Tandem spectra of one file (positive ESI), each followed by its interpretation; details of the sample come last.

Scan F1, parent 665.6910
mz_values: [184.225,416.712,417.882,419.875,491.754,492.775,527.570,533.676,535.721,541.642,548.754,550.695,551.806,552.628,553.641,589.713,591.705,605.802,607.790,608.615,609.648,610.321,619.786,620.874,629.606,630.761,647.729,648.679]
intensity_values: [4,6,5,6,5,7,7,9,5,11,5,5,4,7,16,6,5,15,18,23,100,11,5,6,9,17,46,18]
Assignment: Likely inorganic or metal-containing ion. tR 46.2 min.

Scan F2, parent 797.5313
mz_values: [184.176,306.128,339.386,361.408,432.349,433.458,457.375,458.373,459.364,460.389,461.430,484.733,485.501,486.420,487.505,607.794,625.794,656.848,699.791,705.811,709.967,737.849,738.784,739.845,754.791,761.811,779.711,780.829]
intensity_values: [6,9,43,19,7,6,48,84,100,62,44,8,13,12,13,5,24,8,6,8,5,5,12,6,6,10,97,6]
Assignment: Best ion formula, uncertain: C44H78O10P+. Another ion of the same compound would help confirm this. tR 46.7 min.

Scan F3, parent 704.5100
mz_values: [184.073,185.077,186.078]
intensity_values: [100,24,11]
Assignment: Tentative formulas, best first: C33H76N3O8P2+ (score 0.21, explains 100%). tR 46.6 min.

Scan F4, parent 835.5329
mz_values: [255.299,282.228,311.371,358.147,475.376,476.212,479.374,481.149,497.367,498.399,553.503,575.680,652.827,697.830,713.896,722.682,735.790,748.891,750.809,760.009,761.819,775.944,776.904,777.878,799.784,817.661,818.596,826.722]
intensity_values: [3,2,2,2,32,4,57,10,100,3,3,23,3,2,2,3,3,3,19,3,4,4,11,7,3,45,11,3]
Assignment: Best ion formula, uncertain: C48H76NaO10+. tR 46.9 min.
Peak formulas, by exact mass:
497.367 C25H53O9+
481.149 C24H26NaO9+
479.374 C29H51O5+

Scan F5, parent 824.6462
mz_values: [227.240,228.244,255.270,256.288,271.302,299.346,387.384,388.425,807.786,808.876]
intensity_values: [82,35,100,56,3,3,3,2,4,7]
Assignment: Best ion formula, uncertain: C44H90NO12+. This scan alone may not settle the call. Some main peaks are unassigned, so the spectrum may be mixed. tR 46.2 min.

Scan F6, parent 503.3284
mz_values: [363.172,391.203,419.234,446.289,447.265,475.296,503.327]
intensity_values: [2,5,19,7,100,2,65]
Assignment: Mass differences fit C4H8 to 447.265. Tentative formulas, best first: C29H47N2O3S+ (score 0.16, explains 86%). tR 46.6 min.

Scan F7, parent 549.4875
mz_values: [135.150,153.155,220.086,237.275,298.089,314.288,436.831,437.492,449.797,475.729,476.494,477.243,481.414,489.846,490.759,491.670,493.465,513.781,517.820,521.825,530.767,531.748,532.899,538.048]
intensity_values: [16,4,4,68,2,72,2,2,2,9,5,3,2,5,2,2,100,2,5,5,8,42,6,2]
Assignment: Composition C35H65O4+; not identified further. This scan alone may not settle the call. tR 46.5 min.

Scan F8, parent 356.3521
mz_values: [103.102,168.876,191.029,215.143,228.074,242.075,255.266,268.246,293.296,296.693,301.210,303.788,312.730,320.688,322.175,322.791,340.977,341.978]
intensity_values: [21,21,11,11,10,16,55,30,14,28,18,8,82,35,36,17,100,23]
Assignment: Best ion formula, uncertain: C22H46NO2+. Some main peaks are unassigned, so the spectrum may be mixed. tR 46.6 min.

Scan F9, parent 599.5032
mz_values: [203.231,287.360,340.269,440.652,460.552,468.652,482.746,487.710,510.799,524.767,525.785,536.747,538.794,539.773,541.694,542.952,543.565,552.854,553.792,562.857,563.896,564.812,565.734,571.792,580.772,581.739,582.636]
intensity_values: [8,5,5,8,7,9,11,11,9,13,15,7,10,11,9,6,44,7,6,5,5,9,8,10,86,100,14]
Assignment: Likely inorganic or metal-containing ion. tR 46.7 min.

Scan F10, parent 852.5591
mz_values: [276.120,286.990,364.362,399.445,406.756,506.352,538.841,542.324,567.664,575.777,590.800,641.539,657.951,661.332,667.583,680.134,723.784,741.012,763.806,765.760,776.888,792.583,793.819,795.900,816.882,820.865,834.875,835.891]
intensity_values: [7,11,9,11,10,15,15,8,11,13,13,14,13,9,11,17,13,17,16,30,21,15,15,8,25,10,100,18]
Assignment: Best ion formula, uncertain: C43H83NO13P+. Another ion of the same compound would help confirm this. Some main peaks are unassigned, so the spectrum may be mixed. tR 46.9 min.

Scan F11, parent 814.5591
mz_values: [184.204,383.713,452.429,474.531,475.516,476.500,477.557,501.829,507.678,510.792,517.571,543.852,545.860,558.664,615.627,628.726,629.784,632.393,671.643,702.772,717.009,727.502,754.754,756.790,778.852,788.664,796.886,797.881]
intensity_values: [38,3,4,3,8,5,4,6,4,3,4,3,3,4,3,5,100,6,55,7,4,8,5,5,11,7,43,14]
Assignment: Best ion formula, uncertain: C42H82NNaO10P+. This scan alone may not settle the call. Some main peaks are unassigned, so the spectrum may be mixed. tR 46.4 min.

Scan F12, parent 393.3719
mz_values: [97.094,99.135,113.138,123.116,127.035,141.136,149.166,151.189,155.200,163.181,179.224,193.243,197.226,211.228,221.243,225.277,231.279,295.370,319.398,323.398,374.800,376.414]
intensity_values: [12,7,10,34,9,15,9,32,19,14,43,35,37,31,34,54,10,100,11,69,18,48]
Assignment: Best ion formula, uncertain: C26H49O2+. This scan alone may not settle the call. Some main peaks are unassigned, so the spectrum may be mixed. tR 46.2 min.

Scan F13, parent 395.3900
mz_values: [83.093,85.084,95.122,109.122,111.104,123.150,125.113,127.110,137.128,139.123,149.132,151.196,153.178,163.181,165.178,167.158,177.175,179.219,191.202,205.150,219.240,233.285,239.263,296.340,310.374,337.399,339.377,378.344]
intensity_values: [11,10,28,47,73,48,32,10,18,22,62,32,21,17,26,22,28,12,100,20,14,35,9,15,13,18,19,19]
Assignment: Composition C26H51O2+; not identified further. This scan alone may not settle the call. Some main peaks are unassigned, so the spectrum may be mixed. tR 46.4 min.

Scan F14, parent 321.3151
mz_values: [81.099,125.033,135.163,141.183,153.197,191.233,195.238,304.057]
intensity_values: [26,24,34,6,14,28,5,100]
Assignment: Composition C22H41O+; not identified further. This scan alone may not settle the call. Some main peaks are unassigned, so the spectrum may be mixed. tR 46.6 min.

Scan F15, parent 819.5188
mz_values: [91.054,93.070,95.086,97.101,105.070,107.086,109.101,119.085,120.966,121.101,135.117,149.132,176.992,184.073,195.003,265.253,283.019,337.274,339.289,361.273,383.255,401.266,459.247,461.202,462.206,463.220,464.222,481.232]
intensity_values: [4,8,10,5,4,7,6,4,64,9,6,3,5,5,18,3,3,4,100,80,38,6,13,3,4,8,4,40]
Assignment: Best ion formula, uncertain: C44H77NaO10P+. tR 46.9 min.
Peak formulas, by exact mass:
481.232 C23H39NaO7P+
463.220 C23H37NaO6P+
459.247 C21H41NaO7P+
339.289 C21H39O3+
195.003 C3H9NaO6P+
176.992 C3H7NaO5P+
135.117 C10H15+
121.101 C9H13+
119.085 C9H11+
109.101 C8H13+
107.086 C8H11+
97.101 C7H13+
95.086 C7H11+
93.070 C7H9+

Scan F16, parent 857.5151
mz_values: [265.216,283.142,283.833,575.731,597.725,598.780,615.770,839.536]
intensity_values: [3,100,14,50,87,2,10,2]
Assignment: Best ion formula, uncertain: C43H79NaO13P+. This scan alone may not settle the call. Some main peaks are unassigned, so the spectrum may be mixed. tR 47.0 min.

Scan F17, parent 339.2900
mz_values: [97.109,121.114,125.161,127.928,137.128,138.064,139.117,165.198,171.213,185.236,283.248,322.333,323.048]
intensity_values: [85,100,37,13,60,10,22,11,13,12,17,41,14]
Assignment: Best ion formula, uncertain: C21H39O3+. This scan alone may not settle the call. Some main peaks are unassigned, so the spectrum may be mixed. tR 46.1 min.

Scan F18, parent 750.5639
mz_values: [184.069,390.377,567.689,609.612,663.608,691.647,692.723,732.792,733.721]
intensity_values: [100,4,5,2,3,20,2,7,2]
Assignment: Best ion formula, uncertain: C40H81NO9P+. Some main peaks are unassigned, so the spectrum may be mixed. tR 46.5 min.

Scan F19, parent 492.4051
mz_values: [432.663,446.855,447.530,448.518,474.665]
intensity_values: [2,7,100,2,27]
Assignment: Best ion formula, uncertain: C30H54NO4+. This scan alone may not settle the call. Some main peaks are unassigned, so the spectrum may be mixed. tR 46.8 min.

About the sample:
Organism or sample type: Homo sapiens
MS platform: LTQ Orbitrap Velos
Run details: treatment: mock infection; material: primary human airway epithelial cells; time: 36 h; method: lipidomics LC-MS/MS positive mode, HSS T3 column, LTQ Orbitrap Velos
Data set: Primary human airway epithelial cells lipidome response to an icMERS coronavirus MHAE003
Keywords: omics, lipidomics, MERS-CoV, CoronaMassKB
